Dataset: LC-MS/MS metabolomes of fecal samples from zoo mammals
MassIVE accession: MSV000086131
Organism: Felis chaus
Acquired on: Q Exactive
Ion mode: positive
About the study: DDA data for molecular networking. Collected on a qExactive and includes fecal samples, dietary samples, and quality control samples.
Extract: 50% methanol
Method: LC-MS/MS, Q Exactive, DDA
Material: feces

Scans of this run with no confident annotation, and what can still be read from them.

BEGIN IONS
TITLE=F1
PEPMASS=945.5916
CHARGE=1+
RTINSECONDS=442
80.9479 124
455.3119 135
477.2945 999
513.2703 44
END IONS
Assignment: Tentative composition C58H78N6NaO4+. This ion alone may not settle the call.
Fragment ions: 477.2945 = C25H38N6NaO2+

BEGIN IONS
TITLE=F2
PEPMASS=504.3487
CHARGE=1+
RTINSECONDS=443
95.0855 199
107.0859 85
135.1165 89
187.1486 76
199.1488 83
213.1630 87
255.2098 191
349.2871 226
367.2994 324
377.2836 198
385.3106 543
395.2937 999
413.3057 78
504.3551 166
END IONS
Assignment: Formula candidates: C30H50NO3S+, score 0.75. Under C30H50NO3S+: fragments: 413.3057 C27H41O3+, 395.2937 C27H39O2+, 385.3106 C26H41O2+, 377.2836 C27H37O+, 367.2994 C26H39O+, 255.2098 C19H27+, 213.1630 C16H21+, 199.1488 C15H19+, 187.1486 C14H19+, 135.1165 C10H15+, 107.0859 C8H11+, 95.0855 C7H11+.

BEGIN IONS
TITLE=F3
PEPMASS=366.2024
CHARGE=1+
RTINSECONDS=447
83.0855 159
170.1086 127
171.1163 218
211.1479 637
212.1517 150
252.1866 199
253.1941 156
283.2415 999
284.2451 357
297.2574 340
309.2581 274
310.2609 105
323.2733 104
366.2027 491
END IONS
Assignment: Ion formula C21H29NNaO3+; adduct and structure open. This ion alone may not settle the call.

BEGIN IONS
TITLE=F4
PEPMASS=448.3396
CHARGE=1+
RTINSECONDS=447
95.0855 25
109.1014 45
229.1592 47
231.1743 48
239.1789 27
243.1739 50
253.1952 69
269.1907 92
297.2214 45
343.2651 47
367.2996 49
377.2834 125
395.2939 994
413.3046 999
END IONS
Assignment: Tentatively CC(CCCC(C)C1CCC2C3C(O)CC4=CC(=O)CCC4(C)C3CCC12C)C(=O)O or a related isomer (C27H42O4, [M+NH4]+). Likely class: Steroids and steroid derivatives.
Structure candidates for C27H42O4 [M+NH4]+, most likely first: CC(CCCC(C)C1CCC2C3C(O)CC4=CC(=O)CCC4(C)C3CCC12C)C(=O)O, p=0.25; something else, p=0.75
Fragment ions: 109.1014 = C8H13+; 229.1592 = C16H21O+; 231.1743 = C16H23O+; 243.1739 = C17H23O+; 367.2996 = C26H39O+ loss of CH7NO3; 377.2834 = C27H37O+ loss of H9NO3; 395.2939 = C27H39O2+ loss of 2 H2O + NH3; 413.3046 = C27H41O3+ loss of H2O + NH3

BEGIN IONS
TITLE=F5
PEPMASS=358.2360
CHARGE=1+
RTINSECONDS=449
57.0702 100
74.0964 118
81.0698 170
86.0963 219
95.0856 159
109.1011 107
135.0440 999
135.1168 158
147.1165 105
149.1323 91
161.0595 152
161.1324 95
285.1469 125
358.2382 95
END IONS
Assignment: Tentatively CC(C)CNC(=O)C=CCCCCCCC=Cc1ccc2c(c1)OCO2 or a related isomer (C22H31NO3, [M+H]+). Likely class: Benzodioxoles.
Structure candidates for C22H31NO3 [M+H]+, most likely first: CC(C)CNC(=O)C=CCCCCCCC=Cc1ccc2c(c1)OCO2, p=0.22; something else, p=0.78
Fragment ions: 57.0702 = C4H9+; 74.0964 = C4H12N+; 81.0698 = C6H9+; 86.0963 = C5H12N+; 95.0856 = C7H11+; 109.1011 = C8H13+; 135.0440 = C8H7O2+; 135.1168 = C10H15+; 147.1165 = C11H15+; 149.1323 = C11H17+; 161.0595 = C10H9O2+ loss of C12H23NO; 161.1324 = C12H17+ loss of C10H15NO3; 358.2382 = C22H32NO3+ (precursor)

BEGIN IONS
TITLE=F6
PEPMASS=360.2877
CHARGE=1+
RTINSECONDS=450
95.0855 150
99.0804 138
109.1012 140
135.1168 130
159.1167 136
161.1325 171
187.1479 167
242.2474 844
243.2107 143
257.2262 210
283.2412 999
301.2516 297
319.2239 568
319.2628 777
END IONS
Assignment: Formula candidates: C23H38NO2+, score 0.84. Top candidate: [M+H]+ of C23H37NO2. Under C23H38NO2+: main product ions: 319.2628 C21H35O2+, 301.2516 C21H33O+, 283.2412 C21H31+, 257.2262 C19H29+, 243.2107 C18H27+, 242.2474 C15H32NO+, 187.1479 C14H19+, 161.1325 C12H17+, 159.1167 C12H15+, 135.1168 C10H15+, 109.1012 C8H13+, 99.0804 C6H11O+, 95.0855 C7H11+.

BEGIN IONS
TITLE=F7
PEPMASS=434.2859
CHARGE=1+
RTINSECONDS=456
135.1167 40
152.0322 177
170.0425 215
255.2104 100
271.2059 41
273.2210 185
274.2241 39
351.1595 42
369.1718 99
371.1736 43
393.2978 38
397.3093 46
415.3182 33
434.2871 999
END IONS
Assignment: Tentative composition C23H41NNaO5+.
Fragment ions: 135.1167 = C10H15+; 152.0322 = C5H7NNaO3+; 170.0425 = C5H9NNaO4+; 273.2210 = C19H29O+ loss of C4H12NNaO4; 434.2871 = C23H41NNaO5+ (precursor)

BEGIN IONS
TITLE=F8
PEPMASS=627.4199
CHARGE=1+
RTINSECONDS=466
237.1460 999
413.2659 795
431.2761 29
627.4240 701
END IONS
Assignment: Not annotated.

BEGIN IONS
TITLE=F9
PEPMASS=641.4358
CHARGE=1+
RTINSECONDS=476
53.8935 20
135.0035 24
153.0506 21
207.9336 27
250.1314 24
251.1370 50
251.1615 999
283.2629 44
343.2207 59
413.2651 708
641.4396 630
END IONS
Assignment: Not annotated.

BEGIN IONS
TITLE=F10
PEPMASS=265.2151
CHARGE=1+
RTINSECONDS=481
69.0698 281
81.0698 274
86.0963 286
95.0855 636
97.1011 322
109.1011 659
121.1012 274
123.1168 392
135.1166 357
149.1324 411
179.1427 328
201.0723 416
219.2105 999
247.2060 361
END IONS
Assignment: Mass differences fit H2O to 247.2060, CH2O2 to 219.2105. Low-mass fragments fit 149.1324 C11H17+, 135.1166 C10H15+, 123.1168 C9H15+, 121.1012 C9H13+, 109.1011 C8H13+, 97.1011 C7H13+, 95.0855 C7H11+, 86.0963 C5H12N+, 81.0698 C6H9+, 69.0698 C5H9+.

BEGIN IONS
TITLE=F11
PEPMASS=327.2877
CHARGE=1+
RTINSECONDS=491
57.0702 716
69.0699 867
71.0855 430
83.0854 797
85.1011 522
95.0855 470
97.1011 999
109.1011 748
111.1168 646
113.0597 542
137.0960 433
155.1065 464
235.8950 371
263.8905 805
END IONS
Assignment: Ion C20H39O3+, likely [M+H]+ of C20H38O3; structure open.
Fragment ions: 57.0702 = C4H9+; 69.0699 = C5H9+; 71.0855 = C5H11+; 83.0854 = C6H11+; 85.1011 = C6H13+; 95.0855 = C7H11+; 97.1011 = C7H13+; 109.1011 = C8H13+; 111.1168 = C8H15+; 113.0597 = C6H9O2+; 137.0960 = C9H13O+ loss of C11H26O2; 155.1065 = C9H15O2+ loss of C11H24O

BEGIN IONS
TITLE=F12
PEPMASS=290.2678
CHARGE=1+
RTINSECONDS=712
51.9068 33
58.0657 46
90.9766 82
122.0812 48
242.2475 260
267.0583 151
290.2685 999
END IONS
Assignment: Tentative composition C16H36NO3+.
Structure candidates for C16H36NO3 [M]+, most likely first: dodecyl-hydroxy-bis(2-hydroxyethyl)azanium, CCCCCCCCCCCC[N+](O)(CCO)CCO, p=0.25; CCCCCCCCCCCC[N+](CO)(CO)CCO (in silico), p=0.06; something else, p=0.69
Fragment ions: 58.0657 = C3H8N+; 122.0812 = C4H12NO3+ loss of C12H24; 242.2475 = C15H32NO+ loss of CH4O2; 290.2685 = C16H36NO3+ (precursor)

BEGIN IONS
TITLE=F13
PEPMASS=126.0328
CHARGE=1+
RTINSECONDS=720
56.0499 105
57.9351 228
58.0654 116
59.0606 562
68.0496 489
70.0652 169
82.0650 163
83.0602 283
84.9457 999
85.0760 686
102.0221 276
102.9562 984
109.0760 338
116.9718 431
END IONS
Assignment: Low-mass fragments fit 58.0654 C3H8N+.

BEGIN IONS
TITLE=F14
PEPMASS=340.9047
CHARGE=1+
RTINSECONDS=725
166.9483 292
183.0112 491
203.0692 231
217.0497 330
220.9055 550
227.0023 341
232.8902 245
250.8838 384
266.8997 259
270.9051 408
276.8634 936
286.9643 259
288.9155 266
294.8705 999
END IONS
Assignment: Reads as inorganic or metal-containing ion.
